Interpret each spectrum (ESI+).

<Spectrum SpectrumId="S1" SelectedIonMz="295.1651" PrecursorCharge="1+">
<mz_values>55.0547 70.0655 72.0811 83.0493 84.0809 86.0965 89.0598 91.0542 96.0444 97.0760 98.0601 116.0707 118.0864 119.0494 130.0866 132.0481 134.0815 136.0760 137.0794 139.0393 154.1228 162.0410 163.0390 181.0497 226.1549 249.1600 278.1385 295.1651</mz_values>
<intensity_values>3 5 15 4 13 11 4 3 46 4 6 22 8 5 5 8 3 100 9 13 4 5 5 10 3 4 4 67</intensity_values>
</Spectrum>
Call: Likely H-Tyr-Leu-OH, CC(C)CC(NC(=O)C(N)Cc1ccc(O)cc1)C(=O)O or a close isomer (C15H22N2O4, [M+H]+). Confidence 0.88. tR 125 s.
Annotated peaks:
- 70.0655 C4H8N+
- 72.0811 C4H10N+
- 84.0809 C5H10N+
- 86.0965 C5H12N+
- 96.0444 C5H6NO+ (C10H17NO3 lost)
- 98.0601 C5H8NO+ (C10H15NO3 lost)
- 116.0707 C5H10NO2+ (C10H13NO2 lost)
- 118.0864 C5H12NO2+ (C10H11NO2 lost)
- 119.0494 C8H7O+ (C7H16N2O3 lost)
- 130.0866 C6H12NO2+ (C9H11NO2 lost)
- 136.0760 C8H10NO+ (C7H13NO3 lost)
- 139.0393 C7H7O3+ (C8H16N2O lost)
- 154.1228 C9H16NO+ (C6H7NO3 lost)
- 163.0390 C9H7O3+ (C6H16N2O lost)
- 181.0497 C9H9O4+ (C6H14N2 lost)
- 249.1600 C14H21N2O2+ (CH2O2 lost)
- 295.1651 precursor
Ranked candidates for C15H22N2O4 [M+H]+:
- 0.11 H-Tyr-Ile-OH, CCC(C)C(NC(=O)C(N)Cc1ccc(O)cc1)C(=O)O
- 0.10 H-Tyr-Leu-OH, CC(C)CC(NC(=O)C(N)Cc1ccc(O)cc1)C(=O)O
- 0.79 none of these

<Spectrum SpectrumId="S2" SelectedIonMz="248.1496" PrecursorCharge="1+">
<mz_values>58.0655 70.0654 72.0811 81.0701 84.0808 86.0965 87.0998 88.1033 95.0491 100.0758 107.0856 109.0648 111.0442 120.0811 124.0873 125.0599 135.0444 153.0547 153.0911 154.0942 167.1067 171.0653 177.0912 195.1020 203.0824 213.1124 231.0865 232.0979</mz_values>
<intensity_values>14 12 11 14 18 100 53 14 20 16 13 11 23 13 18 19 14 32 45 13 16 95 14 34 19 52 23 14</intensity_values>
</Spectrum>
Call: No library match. No formula scored well. Mass differences fit H2O + NH3 to 213.1124, C6H10O5 to 86.0965. Fragments with one fitting formula: 124.0873 C6H10N3+, 100.0758 C5H10NO+, 86.0965 C5H12N+, 84.0808 C5H10N+, 81.0701 C6H9+, 72.0811 C4H10N+, 70.0654 C4H8N+, 58.0655 C3H8N+. Commonly read as 86.0965 (leucine or isoleucine immonium), 84.0808 (lysine or pipecolate immonium), though other structures fit. tR 123 s.

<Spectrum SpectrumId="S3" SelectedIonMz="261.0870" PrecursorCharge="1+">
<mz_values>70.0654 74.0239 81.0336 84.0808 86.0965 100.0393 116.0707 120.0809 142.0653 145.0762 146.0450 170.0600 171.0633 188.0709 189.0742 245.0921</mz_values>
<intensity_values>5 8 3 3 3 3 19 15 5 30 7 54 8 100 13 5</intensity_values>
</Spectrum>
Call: [M+H]+ of C13H12N2O4; best candidate, uncertain: O=C(O)C1Cc2c([nH]c3ccccc23)C(C(=O)O)N1. Confidence 0.53. tR 125 s.
Annotated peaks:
- 70.0654 C4H8N+ (C9H5NO4 lost)
- 74.0239 C2H4NO2+ (C11H9NO2 lost)
- 120.0809 C8H10N+ (C5H3NO4 lost)
- 142.0653 C10H8N+ (C3H5NO4 lost)
- 145.0762 C9H9N2+ (C4H4O4 lost)
- 146.0450 C5H8NO4+ (C8H5N lost)
- 170.0600 C11H8NO+ (C2H5NO3 lost)
- 188.0709 C11H10NO2+ (C2H3NO2 lost)
Ranked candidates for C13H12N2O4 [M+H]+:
- 0.53 O=C(O)C1Cc2c([nH]c3ccccc23)C(C(=O)O)N1
- 0.03 O=CC(=O)NC(Cc1c[nH]c2ccccc12)C(=O)O (in silico)
- 0.44 none of these

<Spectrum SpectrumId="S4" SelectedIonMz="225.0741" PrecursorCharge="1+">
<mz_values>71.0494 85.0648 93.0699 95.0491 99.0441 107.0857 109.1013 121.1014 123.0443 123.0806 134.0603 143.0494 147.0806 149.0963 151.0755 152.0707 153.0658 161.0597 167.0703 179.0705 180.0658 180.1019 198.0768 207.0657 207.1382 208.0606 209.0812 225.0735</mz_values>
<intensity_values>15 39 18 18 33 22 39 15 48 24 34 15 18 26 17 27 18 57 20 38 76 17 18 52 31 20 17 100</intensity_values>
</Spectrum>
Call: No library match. No formula scored well. Fragments with one fitting formula: 153.0658 C7H9N2O2+, 152.0707 C8H10NO2+, 151.0755 C9H11O2+, 149.0963 C10H13O+, 123.0806 C8H11O+, 123.0443 C7H7O2+, 121.1014 C9H13+, 107.0857 C8H11+, 99.0441 C5H7O2+, 95.0491 C6H7O+, 93.0699 C7H9+, 85.0648 C5H9O+, 71.0494 C4H7O+. tR 123 s.

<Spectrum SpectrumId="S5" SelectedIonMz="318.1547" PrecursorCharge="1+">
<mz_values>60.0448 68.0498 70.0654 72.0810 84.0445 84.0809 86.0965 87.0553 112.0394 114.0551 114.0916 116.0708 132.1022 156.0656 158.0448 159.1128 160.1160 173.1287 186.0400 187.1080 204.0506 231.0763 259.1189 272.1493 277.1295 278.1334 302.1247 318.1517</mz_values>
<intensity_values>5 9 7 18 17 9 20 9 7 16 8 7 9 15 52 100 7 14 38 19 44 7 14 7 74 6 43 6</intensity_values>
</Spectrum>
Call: Tentative composition C14H24NO7+. Confidence 0.78. tR 122 s.
Annotated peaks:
- 60.0448 C2H6NO+
- 68.0498 C4H6N+
- 70.0654 C4H8N+
- 72.0810 C4H10N+
- 84.0445 C4H6NO+
- 84.0809 C5H10N+
- 86.0965 C5H12N+
- 112.0394 C5H6NO2+
- 114.0551 C5H8NO2+
- 114.0916 C6H12NO+
- 116.0708 C5H10NO2+
- 132.1022 C6H14NO2+ (C8H10O5 lost)
- 156.0656 C7H10NO3+ (C7H14O4 lost)
- 158.0448 C6H8NO4+ (C8H16O3 lost)
- 186.0400 C7H8NO5+ (C7H16O2 lost)
- 204.0506 C7H10NO6+ (C7H14O lost)
- 259.1189 C12H19O6+ (C2H5NO lost)
- 272.1493 C13H22NO5+ (CH2O2 lost)
- 277.1295 C12H21O7+ (C2H3N lost)
- 302.1247 C13H20NO7+ (CH4 lost)
- 318.1517 precursor

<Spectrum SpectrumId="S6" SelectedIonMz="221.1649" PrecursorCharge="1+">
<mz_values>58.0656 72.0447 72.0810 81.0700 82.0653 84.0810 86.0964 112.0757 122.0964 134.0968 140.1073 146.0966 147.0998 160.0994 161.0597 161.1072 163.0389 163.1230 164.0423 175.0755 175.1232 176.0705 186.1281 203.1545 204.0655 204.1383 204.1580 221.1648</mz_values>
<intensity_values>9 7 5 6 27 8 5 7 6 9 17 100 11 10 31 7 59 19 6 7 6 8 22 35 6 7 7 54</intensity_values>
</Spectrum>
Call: Likely formula C13H20N2O ([M+H]+, ion C13H21N2O+). Confidence 0.86. tR 118 s.
Annotated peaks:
- 58.0656 C3H8N+ (C10H13NO lost)
- 72.0447 C3H6NO+ (C10H15N lost)
- 72.0810 C4H10N+ (C9H11NO lost)
- 81.0700 C6H9+ (C7H12N2O lost)
- 82.0653 C5H8N+ (C8H13NO lost)
- 84.0810 C5H10N+ (C8H11NO lost)
- 86.0964 C5H12N+ (C8H9NO lost)
- 112.0757 C6H10NO+ (C7H11N lost)
- 122.0964 C8H12N+ (C5H9NO lost)
- 134.0968 C9H12N+ (C4H9NO lost)
- 140.1073 C8H14NO+ (C5H7N lost)
- 146.0966 C10H12N+ (C3H9NO lost)
- 160.0994 C10H12N2+•
- 161.1072 C10H13N2+ (C3H8O lost)
- 163.1230 C10H15N2+ (C3H6O lost)
- 175.1232 C11H15N2+ (C2H6O lost)
- 186.1281 C13H16N+ (H2O + NH3 lost)
- 203.1545 C13H19N2+ (H2O lost)
- 204.1383 C13H18NO+ (NH3 lost)
- 221.1648 precursor

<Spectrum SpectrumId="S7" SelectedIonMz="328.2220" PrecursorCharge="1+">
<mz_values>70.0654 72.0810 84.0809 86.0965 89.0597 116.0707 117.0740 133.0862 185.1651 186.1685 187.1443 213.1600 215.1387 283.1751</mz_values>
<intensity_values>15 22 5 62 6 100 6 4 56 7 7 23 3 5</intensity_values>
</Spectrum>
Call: [M+H]+ of C16H29N3O4; a weak lead is Leu-Val-Pro, CC(C)CC(N)C(=O)NC(C(=O)N1CCCC1C(=O)O)C(C)C or something close to it. Class: Carboxylic acids and derivatives. Confidence 0.52. tR 118 s.
Annotated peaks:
- 70.0654 C4H8N+
- 72.0810 C4H10N+
- 84.0809 C5H10N+
- 86.0965 C5H12N+
- 116.0707 C5H10NO2+
- 185.1651 C10H21N2O+ (C6H9NO3 lost)
- 187.1443 C9H19N2O2+ (C7H11NO2 lost)
- 213.1600 C11H21N2O2+ (C5H9NO2 lost)
Ranked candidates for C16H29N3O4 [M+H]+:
- 0.10 Ile-Val-Pro, CCC(C)C(N)C(=O)NC(C(=O)N1CCCC1C(=O)O)C(C)C
- 0.08 Val-Ile-Pro, CCC(C)C(NC(=O)C(N)C(C)C)C(=O)N1CCCC1C(=O)O
- 0.06 Leu-Val-Pro, CC(C)CC(N)C(=O)NC(C(=O)N1CCCC1C(=O)O)C(C)C
- 0.04 Val-Leu-Pro, CC(C)CC(NC(=O)C(N)C(C)C)C(=O)N1CCCC1C(=O)O
- 0.72 none of these

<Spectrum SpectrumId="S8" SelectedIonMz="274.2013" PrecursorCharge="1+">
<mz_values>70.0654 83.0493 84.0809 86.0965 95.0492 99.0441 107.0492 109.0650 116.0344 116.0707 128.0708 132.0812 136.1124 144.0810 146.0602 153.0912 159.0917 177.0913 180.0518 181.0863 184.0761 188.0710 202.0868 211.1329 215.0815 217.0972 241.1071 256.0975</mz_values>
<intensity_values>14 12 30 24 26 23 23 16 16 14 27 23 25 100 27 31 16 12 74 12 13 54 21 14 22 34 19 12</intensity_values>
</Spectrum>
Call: Tentative composition C14H28NO4+. This scan alone may not settle the call. Confidence 0.81. tR 124 s.
Annotated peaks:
- 70.0654 C4H8N+
- 83.0493 C5H7O+ (C9H21NO3 lost)
- 84.0809 C5H10N+ (C9H18O4 lost)
- 86.0965 C5H12N+ (C9H16O4 lost)
- 95.0492 C6H7O+ (C8H21NO3 lost)
- 99.0441 C5H7O2+ (C9H21NO2 lost)
- 107.0492 C7H7O+ (C7H21NO3 lost)
- 109.0650 C7H9O+ (C7H19NO3 lost)
- 116.0344 C4H6NO3+ (C10H22O lost)
- 116.0707 C5H10NO2+ (C9H18O2 lost)
- 128.0708 C6H10NO2+ (C8H18O2 lost)
- 132.0812 C9H10N+ (C5H18O4 lost)
- 136.1124 C9H14N+ (C5H14O4 lost)
- 144.0810 C10H10N+ (C4H18O4 lost)
- 211.1329 C12H19O3+ (C2H9NO lost)

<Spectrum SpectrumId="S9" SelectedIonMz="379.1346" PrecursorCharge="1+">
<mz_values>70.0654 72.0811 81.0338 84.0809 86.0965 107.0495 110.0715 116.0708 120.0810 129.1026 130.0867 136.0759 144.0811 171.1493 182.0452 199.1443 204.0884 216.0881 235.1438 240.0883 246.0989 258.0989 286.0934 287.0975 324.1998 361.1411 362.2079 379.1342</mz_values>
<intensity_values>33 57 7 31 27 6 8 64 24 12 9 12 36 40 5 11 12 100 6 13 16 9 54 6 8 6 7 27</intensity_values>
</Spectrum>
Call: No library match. No formula scored well. Fragments with one fitting formula: 171.1493 C9H19N2O+, 144.0811 C10H10N+, 136.0759 C8H10NO+, 130.0867 C6H12NO2+, 129.1026 C6H13N2O+, 120.0810 C8H10N+, 116.0708 C5H10NO2+, 110.0715 C5H8N3+, 107.0495 C7H7O+, 86.0965 C5H12N+, 84.0809 C5H10N+, 81.0338 C5H5O+, 72.0811 C4H10N+, 70.0654 C4H8N+. Commonly read as 120.0810 (phenylalanine immonium), 86.0965 (leucine or isoleucine immonium), 84.0809 (lysine or pipecolate immonium), though other structures fit. tR 122 s.

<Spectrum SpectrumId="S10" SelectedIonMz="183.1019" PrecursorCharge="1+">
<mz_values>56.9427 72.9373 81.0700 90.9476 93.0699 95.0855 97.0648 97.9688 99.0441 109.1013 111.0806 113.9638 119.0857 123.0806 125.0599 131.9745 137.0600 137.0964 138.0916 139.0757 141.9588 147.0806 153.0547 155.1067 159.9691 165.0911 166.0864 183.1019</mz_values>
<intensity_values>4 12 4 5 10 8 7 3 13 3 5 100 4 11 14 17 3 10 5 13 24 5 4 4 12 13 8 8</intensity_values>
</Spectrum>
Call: Likely formula C10H14O3 ([M+H]+, ion C10H15O3+). Some main peaks are unassigned, so the spectrum may be mixed. tR 121 s.

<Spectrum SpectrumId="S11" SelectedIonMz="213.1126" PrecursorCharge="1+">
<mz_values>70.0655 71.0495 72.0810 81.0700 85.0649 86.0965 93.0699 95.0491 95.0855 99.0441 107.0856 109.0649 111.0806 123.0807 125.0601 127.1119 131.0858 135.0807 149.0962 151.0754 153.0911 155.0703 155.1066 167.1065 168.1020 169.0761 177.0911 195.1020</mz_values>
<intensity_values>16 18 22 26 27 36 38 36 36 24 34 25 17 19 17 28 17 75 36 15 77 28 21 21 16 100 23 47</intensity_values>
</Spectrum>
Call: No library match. No formula scored well. Mass differences fit H2O to 195.1020, C2H4O2 to 153.0911, CH2O2 + H2O to 149.0962, C3H2O3 to 127.1119. Fragments with one fitting formula: 155.1066 C9H15O2+, 155.0703 C8H11O3+, 149.0962 C10H13O+, 135.0807 C9H11O+, 127.1119 C8H15O+, 125.0601 C7H9O2+, 123.0807 C8H11O+, 111.0806 C7H11O+, 109.0649 C7H9O+, 107.0856 C8H11+, 99.0441 C5H7O2+, 95.0855 C7H11+, 95.0491 C6H7O+, 93.0699 C7H9+, 85.0649 C5H9O+, 81.0700 C6H9+, 72.0810 C4H10N+, 71.0495 C4H7O+, 70.0655 C4H8N+. Commonly read as 70.0655 (proline immonium), though other structures fit. tR 120 s.

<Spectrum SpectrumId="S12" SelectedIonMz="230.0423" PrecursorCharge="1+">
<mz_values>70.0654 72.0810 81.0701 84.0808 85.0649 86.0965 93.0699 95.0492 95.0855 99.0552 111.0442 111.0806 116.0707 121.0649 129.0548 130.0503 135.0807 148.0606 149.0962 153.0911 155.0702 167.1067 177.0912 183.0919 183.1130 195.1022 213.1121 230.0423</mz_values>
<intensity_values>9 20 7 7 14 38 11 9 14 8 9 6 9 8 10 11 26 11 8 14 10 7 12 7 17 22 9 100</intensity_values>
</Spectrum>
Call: Tentative composition C10H9NNaO4+. This ion alone may not settle the call. Some main peaks are unassigned, so the spectrum may be mixed. tR 120 s.

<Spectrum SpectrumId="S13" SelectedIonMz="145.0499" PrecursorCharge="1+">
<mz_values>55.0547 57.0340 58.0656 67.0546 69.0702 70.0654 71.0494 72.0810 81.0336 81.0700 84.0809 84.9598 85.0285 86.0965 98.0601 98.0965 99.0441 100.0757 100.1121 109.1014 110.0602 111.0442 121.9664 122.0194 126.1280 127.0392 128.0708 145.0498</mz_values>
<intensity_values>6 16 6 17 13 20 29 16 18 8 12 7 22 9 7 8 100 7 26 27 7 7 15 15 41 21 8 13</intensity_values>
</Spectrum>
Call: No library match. No formula scored well. Mass differences fit H2O to 127.0392, CH2O2 to 99.0441, C2H4O2 to 85.0285, C2H2O3 to 71.0494. Fragments with one fitting formula: 127.0392 C6H7O3+, 111.0442 C6H7O2+, 110.0602 C6H8NO+, 99.0441 C5H7O2+, 85.0285 C4H5O2+, 81.0336 C5H5O+, 71.0494 C4H7O+, 69.0702 C5H9+, 67.0546 C5H7+, 57.0340 C3H5O+, 55.0547 C4H7+. tR 123 s.

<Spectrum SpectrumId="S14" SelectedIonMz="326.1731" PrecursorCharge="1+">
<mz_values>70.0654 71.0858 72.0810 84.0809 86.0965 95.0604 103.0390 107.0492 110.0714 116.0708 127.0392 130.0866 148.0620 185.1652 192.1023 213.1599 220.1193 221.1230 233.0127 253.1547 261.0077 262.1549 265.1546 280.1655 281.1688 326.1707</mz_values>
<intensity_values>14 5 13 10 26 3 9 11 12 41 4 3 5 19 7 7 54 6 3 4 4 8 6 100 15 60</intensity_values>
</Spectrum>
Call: Likely formula C15H23N3O5 ([M+H]+, ion C15H24N3O5+). Confidence 0.72. tR 122 s.
Annotated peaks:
- 70.0654 C4H8N+
- 71.0858 C5H11+
- 72.0810 C4H10N+
- 84.0809 C5H10N+
- 86.0965 C5H12N+
- 103.0390 C4H7O3+
- 107.0492 C7H7O+
- 110.0714 C5H8N3+
- 116.0708 C5H10NO2+
- 185.1652 C10H21N2O+ (C5H3NO4 lost)
- 192.1023 C11H14NO2+ (C4H10N2O3 lost)
- 213.1599 C11H21N2O2+ (C4H3NO3 lost)
- 253.1547 C13H21N2O3+ (C2H3NO2 lost)
- 262.1549 C14H20N3O2+ (CH2O2 + H2O lost)
- 265.1546 C14H21N2O3+ (CH3NO2 lost)
- 280.1655 C14H22N3O3+ (CH2O2 lost)
- 326.1707 precursor

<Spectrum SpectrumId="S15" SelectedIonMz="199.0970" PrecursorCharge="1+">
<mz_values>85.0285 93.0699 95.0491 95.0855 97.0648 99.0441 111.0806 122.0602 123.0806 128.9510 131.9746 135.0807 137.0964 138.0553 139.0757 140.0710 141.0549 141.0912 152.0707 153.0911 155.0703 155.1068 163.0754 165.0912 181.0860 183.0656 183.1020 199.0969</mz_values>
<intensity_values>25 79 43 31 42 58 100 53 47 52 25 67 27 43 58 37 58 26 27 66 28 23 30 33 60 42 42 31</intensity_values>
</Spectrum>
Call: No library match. No formula scored well. Mass differences fit H2O to 181.0860, CH2O2 to 153.0911, C2H4O2 to 139.0757, CH2O2 + H2O to 135.0807. Fragments with one fitting formula: 165.0912 C10H13O2+, 155.1068 C9H15O2+, 155.0703 C8H11O3+, 152.0707 C8H10NO2+, 141.0912 C8H13O2+, 141.0549 C7H9O3+, 140.0710 C7H10NO2+, 139.0757 C8H11O2+, 138.0553 C7H8NO2+, 137.0964 C9H13O+, 135.0807 C9H11O+, 123.0806 C8H11O+, 122.0602 C7H8NO+, 111.0806 C7H11O+, 99.0441 C5H7O2+, 97.0648 C6H9O+, 95.0855 C7H11+, 95.0491 C6H7O+, 93.0699 C7H9+, 85.0285 C4H5O2+. tR 122 s.

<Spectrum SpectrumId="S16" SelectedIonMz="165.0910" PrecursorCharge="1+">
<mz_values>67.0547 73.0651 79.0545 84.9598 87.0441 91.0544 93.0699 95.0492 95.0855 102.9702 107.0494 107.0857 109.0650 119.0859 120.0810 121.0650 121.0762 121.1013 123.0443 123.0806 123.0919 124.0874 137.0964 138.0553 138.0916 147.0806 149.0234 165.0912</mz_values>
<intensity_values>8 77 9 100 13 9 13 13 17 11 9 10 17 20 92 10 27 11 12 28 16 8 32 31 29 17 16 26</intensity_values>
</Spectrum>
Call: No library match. No formula scored well. Mass differences fit H2O to 147.0806, CO to 137.0964, C2H2O to 123.0806, CH2O2 to 119.0859. Fragments with one fitting formula: 137.0964 C9H13O+, 124.0874 C6H10N3+, 123.0919 C7H11N2+, 123.0806 C8H11O+, 123.0443 C7H7O2+, 121.1013 C9H13+, 121.0762 C7H9N2+, 121.0650 C8H9O+, 120.0810 C8H10N+, 119.0859 C9H11+, 109.0650 C7H9O+, 107.0857 C8H11+, 107.0494 C7H7O+, 95.0855 C7H11+, 95.0492 C6H7O+, 93.0699 C7H9+, 91.0544 C7H7+, 87.0441 C4H7O2+, 79.0545 C6H7+, 73.0651 C4H9O+, 67.0547 C5H7+. Commonly read as 120.0810 (phenylalanine immonium), though other structures fit. tR 119 s.

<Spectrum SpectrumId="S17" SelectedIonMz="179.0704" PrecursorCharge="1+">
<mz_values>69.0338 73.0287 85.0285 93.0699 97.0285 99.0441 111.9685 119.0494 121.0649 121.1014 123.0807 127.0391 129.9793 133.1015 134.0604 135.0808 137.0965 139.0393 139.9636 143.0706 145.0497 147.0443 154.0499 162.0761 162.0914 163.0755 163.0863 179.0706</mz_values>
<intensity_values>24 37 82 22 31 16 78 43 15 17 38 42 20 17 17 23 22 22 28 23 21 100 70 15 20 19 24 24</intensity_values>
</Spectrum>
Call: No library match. No formula scored well. Mass differences fit CH4O to 147.0443, CO2 to 135.0808, C2H4O2 to 119.0494, C3H2O3 to 93.0699. Fragments with one fitting formula: 139.0393 C7H7O3+, 135.0808 C9H11O+, 127.0391 C6H7O3+, 123.0807 C8H11O+, 121.0649 C8H9O+, 99.0441 C5H7O2+, 97.0285 C5H5O2+, 93.0699 C7H9+, 85.0285 C4H5O2+, 73.0287 C3H5O2+, 69.0338 C4H5O+. tR 123 s.

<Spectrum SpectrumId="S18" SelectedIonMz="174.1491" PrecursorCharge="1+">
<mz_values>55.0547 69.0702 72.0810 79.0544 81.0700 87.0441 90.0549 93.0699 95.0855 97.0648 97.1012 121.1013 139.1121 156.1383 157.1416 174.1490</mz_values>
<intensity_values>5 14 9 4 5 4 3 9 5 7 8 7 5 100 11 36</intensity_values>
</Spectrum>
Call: [M+H]+ of C9H19NO2; best candidate, uncertain: 9-aminononanoic acid, NCCCCCCCCC(=O)O. Confidence 0.66. tR 124 s.
Annotated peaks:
- 55.0547 C4H7+ (C5H13NO2 lost)
- 69.0702 C5H9+ (C4H11NO2 lost)
- 72.0810 C4H10N+ (C5H10O2 lost)
- 81.0700 C6H9+ (C3H11NO2 lost)
- 93.0699 C7H9+ (C2H11NO2 lost)
- 95.0855 C7H11+ (C2H9NO2 lost)
- 97.0648 C6H9O+ (C3H11NO lost)
- 97.1012 C7H13+ (C2H7NO2 lost)
- 121.1013 C9H13+ (2 H2O + NH3 lost)
- 139.1121 C9H15O+ (H2O + NH3 lost)
- 156.1383 C9H18NO+ (H2O lost)
- 174.1490 precursor
Ranked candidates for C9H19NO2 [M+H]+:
- 0.66 9-aminononanoic acid, NCCCCCCCCC(=O)O
- 0.34 none of these

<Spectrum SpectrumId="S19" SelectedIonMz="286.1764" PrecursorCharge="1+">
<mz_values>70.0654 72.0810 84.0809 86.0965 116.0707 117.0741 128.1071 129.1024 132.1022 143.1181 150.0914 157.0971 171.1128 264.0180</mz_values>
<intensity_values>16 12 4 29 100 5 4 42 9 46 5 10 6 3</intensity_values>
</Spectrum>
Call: [M+H]+ of C13H23N3O4; a weak lead is Gly-Ile-Pro, CCC(C)C(NC(=O)CN)C(=O)N1CCCC1C(=O)O or something close to it. Confidence 0.51. tR 121 s.
Annotated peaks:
- 70.0654 C4H8N+
- 72.0810 C4H10N+
- 86.0965 C5H12N+
- 116.0707 C5H10NO2+ (C8H14N2O2 lost)
- 128.1071 C7H14NO+ (C6H10N2O3 lost)
- 129.1024 C6H13N2O+ (C7H11NO3 lost)
- 132.1022 C6H14NO2+ (C7H10N2O2 lost)
- 143.1181 C7H15N2O+ (C6H9NO3 lost)
- 150.0914 C9H12NO+ (C4H12N2O3 lost)
- 157.0971 C7H13N2O2+ (C6H11NO2 lost)
- 171.1128 C8H15N2O2+ (C5H9NO2 lost)
Ranked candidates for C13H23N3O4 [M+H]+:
- 0.51 Gly-Ile-Pro, CCC(C)C(NC(=O)CN)C(=O)N1CCCC1C(=O)O
- 0.07 Gly-Leu-Pro, CC(C)CC(NC(=O)CN)C(=O)N1CCCC1C(=O)O
- 0.42 none of these

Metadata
Sample origin: Homo sapiens
Mass spectrometer: Q Exactive
Study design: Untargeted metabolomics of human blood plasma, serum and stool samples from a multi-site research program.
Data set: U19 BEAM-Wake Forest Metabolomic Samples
